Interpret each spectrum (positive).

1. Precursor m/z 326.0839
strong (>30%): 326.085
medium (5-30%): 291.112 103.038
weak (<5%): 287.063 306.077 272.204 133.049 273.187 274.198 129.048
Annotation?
Ion formula C18H14ClFN3+; adduct and structure open. It comes off at 7.6 min.

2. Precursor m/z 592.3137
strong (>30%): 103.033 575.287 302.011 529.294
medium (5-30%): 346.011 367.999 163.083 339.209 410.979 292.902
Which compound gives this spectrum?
Neutral losses: NH3 to 575.287. No formula scored well. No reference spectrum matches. It comes off at 7.6 min.

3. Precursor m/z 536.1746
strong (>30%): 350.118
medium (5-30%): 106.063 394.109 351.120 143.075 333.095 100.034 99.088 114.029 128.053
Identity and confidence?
Neutral losses: C8H13NO5 to 333.095. No formula scored well. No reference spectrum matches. It comes off at 7.9 min.

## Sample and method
Sample origin: Homo sapiens
MS platform: micrOTOF-Q II
Study design: Metabolomics and lipidomics of cells infected with SARS-CoV-2 to find biomarkers of the inflammatory condition.
Method: HPLC-MS, micrOTOF-Q II
Data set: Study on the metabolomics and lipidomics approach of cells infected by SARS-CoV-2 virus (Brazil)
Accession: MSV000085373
